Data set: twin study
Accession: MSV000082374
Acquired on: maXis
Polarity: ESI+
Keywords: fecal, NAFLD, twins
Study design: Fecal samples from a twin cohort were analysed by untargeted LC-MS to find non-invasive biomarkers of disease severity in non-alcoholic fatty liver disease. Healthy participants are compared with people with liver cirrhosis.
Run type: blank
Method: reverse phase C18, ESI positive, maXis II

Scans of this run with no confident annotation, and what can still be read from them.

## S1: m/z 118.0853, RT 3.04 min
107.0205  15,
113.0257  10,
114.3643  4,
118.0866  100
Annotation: Tentative composition C5H12NO2+.

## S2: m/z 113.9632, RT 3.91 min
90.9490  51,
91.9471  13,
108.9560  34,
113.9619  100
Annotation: Reads as inorganic or metal-containing ion. A better scan would help confirm this.

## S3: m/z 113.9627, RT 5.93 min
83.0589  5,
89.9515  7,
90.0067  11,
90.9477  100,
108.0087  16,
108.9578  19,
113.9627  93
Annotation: Reads as inorganic or metal-containing ion.

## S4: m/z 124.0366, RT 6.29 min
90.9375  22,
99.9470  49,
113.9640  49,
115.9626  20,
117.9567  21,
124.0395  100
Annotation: Reads as inorganic or metal-containing ion. A better scan would help confirm this.

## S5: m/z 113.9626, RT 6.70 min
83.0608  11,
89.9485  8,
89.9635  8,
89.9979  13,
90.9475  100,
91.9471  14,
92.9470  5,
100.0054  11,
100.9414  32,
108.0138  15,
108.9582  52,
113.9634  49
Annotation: Reads as inorganic or metal-containing ion.

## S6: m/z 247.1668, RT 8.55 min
80.9465  12,
107.9647  12,
124.0872  100 C6H10N3+,
125.0883  12,
147.0549  13,
148.0889  13,
166.1160  6,
174.1281  10,
190.0275  15,
194.0557  9,
205.1859  11,
206.1392  25 C10H16N5+,
228.2270  4,
229.1123  8,
230.1351  6,
245.1101  11,
245.1946  7,
247.1657  52 C12H19N6+ precursor
Annotation: Tentative composition C12H19N6+. A better scan would help confirm this.

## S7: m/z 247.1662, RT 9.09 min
80.9463  8,
123.9000  6,
123.9137  6,
123.9738  4,
124.0860  100 C6H10N3+,
125.0879  6,
126.0620  6,
145.0349  4,
147.0405  4,
147.0798  6,
148.0916  10,
162.0733  4,
164.9027  5,
165.1169  5,
171.0269  6,
189.1171  15,
190.1149  7,
206.1454  11,
207.1393  4,
212.0605  7,
230.1515  6,
231.1065  4
Annotation: Tentative composition C12H19N6+. This ion alone may not settle the call.

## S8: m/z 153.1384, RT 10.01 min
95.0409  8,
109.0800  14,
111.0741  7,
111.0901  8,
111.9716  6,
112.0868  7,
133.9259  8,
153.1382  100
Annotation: Tentative composition C9H17N2+.
